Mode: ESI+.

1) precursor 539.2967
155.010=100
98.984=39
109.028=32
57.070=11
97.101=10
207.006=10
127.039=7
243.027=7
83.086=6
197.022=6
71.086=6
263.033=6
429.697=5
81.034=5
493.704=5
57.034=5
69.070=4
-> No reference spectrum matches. Candidate ion formulas, none certain: C25H48O10P+ (score 0.50, explains 88%); C30H44NaO7+ (score 0.09, explains 88%). If right, neutral C25H47O10P, [M+H]+. Under C25H48O10P+: fragments: 243.027 C6H12O8P+, 207.006 C6H8O6P+, 197.022 C5H10O6P+, 155.010 C3H8O5P+, 127.039 C6H7O3+, 109.028 C6H5O2+, 98.984 H4O4P+, 97.101 C7H13+, 83.086 C6H11+, 81.034 C5H5O+, 71.086 C5H11+, 69.070 C5H9+, 57.070 C4H9+, 57.034 C3H5O+. It comes off at 387 s.

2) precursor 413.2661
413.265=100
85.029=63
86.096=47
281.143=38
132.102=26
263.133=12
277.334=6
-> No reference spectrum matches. Formula: undetermined. Low-mass fragments fit 132.102 C6H14NO2+, 86.096 C5H12N+, 85.029 C4H5O2+. Often a marker: 86.096 (leucine or isoleucine immonium); isomers are possible. It comes off at 392 s.

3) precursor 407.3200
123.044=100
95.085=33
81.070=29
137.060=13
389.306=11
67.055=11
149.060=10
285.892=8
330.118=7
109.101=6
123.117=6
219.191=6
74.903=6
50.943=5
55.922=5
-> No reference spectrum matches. Formula: undetermined. Low-mass fragments fit 123.117 C9H15+, 123.044 C7H7O2+, 109.101 C8H13+, 95.085 C7H11+, 81.070 C6H9+, 67.055 C5H7+. It comes off at 393 s.

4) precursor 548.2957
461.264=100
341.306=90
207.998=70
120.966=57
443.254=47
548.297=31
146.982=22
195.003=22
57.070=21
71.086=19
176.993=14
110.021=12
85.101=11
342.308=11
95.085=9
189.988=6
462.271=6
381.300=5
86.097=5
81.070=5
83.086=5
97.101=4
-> Tentatively the lipid LPS 18:0 (C24H48NO9P, [M+Na]+). Estimated probability 0.66. It comes off at 403 s.
Peak assignments: m/z 57.070 C4H9+; m/z 71.086 C5H11+; m/z 81.070 C6H9+; m/z 83.086 C6H11+; m/z 85.101 C6H13+; m/z 86.097 C5H12N+; m/z 95.085 C7H11+; m/z 97.101 C7H13+; m/z 110.021 C3H5NNaO2+; m/z 146.982 C2H5NaO4P+; m/z 176.993 C3H7NaO5P+; m/z 189.988 C3H6NNaO5P+; m/z 195.003 C3H9NaO6P+; m/z 207.998 C3H8NNaO6P+; m/z 341.306 C21H41O3+; m/z 381.300 C23H41O4+; m/z 461.264 C21H43NaO7P+ (C3H5NO2 lost); m/z 548.297 precursor

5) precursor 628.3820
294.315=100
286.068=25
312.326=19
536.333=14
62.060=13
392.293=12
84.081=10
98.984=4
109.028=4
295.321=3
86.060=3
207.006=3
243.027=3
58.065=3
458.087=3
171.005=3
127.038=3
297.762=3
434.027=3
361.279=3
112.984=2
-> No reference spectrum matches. Candidate ion formulas, none certain: C34H55NNaO8+ (score 0.18, explains 79%). Low-mass fragments fit 84.081 C5H10N+, 62.060 C2H8NO+. It comes off at 409 s.

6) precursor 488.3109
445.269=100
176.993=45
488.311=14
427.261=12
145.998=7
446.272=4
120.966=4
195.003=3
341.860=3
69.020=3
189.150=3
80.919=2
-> Likely the lipid LPE O-18:1 (C23H48NO6P, [M+Na]+). Estimated probability 0.72. It comes off at 420 s.
Peak assignments: m/z 145.998 C2H6NNaO3P+; m/z 176.993 C3H7NaO5P+; m/z 445.269 C21H43NaO6P+ (C2H5N lost); m/z 488.311 precursor

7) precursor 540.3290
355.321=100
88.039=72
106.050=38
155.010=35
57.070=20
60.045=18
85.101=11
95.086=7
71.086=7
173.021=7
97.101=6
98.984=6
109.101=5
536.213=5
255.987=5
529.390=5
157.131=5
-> Tentatively the lipid LPS 19:0 (C25H50NO9P, [M+H]+). Estimated probability 0.66. It comes off at 424 s.
Peak assignments: m/z 57.070 C4H9+; m/z 60.045 C2H6NO+; m/z 71.086 C5H11+; m/z 85.101 C6H13+; m/z 88.039 C3H6NO2+; m/z 95.086 C7H11+; m/z 97.101 C7H13+; m/z 98.984 H4O4P+; m/z 106.050 C3H8NO3+; m/z 109.101 C8H13+; m/z 155.010 C3H8O5P+; m/z 173.021 C3H10O6P+; m/z 355.321 C22H43O3+

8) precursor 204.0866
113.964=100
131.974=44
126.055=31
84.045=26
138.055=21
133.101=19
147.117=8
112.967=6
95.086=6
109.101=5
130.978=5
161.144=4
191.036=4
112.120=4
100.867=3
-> Composition C8H14NO5+; not identified further. Some main peaks are unassigned, so the spectrum may be mixed. It comes off at 427 s.

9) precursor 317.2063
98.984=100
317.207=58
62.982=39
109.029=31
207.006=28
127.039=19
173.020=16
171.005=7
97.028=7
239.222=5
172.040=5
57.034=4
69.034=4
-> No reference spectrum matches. Formula: undetermined. Low-mass fragments fit 127.039 C6H7O3+, 109.029 C6H5O2+, 97.028 C5H5O2+. It comes off at 428 s.

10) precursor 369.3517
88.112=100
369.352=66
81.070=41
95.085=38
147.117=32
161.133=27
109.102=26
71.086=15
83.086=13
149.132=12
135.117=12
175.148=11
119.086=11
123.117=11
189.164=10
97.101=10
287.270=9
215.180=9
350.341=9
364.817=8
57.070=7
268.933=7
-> Ion formula probably C27H45+. Estimated probability 0.78. It comes off at 431 s.
Peak assignments: m/z 57.070 C4H9+; m/z 71.086 C5H11+; m/z 81.070 C6H9+; m/z 83.086 C6H11+; m/z 95.085 C7H11+; m/z 97.101 C7H13+; m/z 109.102 C8H13+; m/z 119.086 C9H11+; m/z 123.117 C9H15+; m/z 135.117 C10H15+; m/z 147.117 C11H15+; m/z 149.132 C11H17+; m/z 161.133 C12H17+; m/z 175.148 C13H19+; m/z 189.164 C14H21+; m/z 215.180 C16H23+; m/z 369.352 precursor

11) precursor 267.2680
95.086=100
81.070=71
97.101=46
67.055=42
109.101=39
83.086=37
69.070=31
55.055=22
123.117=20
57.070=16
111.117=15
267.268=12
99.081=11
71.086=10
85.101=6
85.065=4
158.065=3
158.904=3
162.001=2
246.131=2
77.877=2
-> Tentatively the lipid FOH 18:2 (C18H34O, [M+H]+). Estimated probability 0.53. It comes off at 435 s.
Peak assignments: m/z 55.055 C4H7+; m/z 57.070 C4H9+; m/z 67.055 C5H7+; m/z 69.070 C5H9+; m/z 71.086 C5H11+; m/z 81.070 C6H9+; m/z 83.086 C6H11+; m/z 85.101 C6H13+; m/z 95.086 C7H11+; m/z 97.101 C7H13+; m/z 99.081 C6H11O+; m/z 109.101 C8H13+; m/z 111.117 C8H15+; m/z 123.117 C9H15+; m/z 267.268 precursor

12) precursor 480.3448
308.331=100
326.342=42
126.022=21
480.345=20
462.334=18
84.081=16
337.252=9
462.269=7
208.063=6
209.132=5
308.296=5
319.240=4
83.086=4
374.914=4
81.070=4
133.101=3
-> Likely the lipid LPE O-19:1 (C24H50NO6P, [M+H]+). Estimated probability 0.83. It comes off at 439 s.
Peak assignments: m/z 83.086 C6H11+; m/z 84.081 C5H10N+; m/z 209.132 C16H17+; m/z 308.296 C20H38NO+; m/z 308.331 C21H42N+; m/z 319.240 C17H36O3P+; m/z 326.342 C21H44NO+; m/z 462.334 C24H49NO5P+ (H2O lost); m/z 480.345 precursor

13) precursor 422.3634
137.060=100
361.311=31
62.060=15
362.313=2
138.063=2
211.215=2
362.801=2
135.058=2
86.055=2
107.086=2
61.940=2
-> Ion formula probably C26H48NO3+. Estimated probability 0.64. It comes off at 444 s.
Peak assignments: m/z 62.060 C2H8NO+; m/z 137.060 C8H9O2+; m/z 361.311 C24H41O2+ (C2H7NO lost)

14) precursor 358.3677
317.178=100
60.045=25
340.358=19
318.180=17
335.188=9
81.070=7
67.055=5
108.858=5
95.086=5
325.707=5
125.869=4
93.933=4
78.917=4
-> Composition C22H48NO2+; not identified further. Some main peaks are unassigned, so the spectrum may be mixed. It comes off at 449 s.

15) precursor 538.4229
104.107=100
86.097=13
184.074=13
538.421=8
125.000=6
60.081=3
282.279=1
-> Likely formula C28H60NO6P ([M+H]+, ion C28H61NO6P+). Likely class: Glycerophospholipids. Estimated probability 0.88. It comes off at 464 s.
Peak assignments: m/z 86.097 C5H12N+; m/z 104.107 C5H14NO+; m/z 125.000 C2H6O4P+; m/z 184.074 C5H15NO4P+; m/z 538.421 precursor

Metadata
Source: Mus musculus
Mass spectrometer: Q Exactive
Sample: setting: chronic disruption of rhythms; time: day -1; treatment: heat-killed Mycobacterium vaccae immunization (vs vehicle); latitude and longitude as deposited: 40.10 N, 107.25 W; strain: C57BL/6N; method: C18 reverse phase, positive mode, Q Exactive; social defeat: SHC; material: feces
Dataset: ONR Primary - Stool
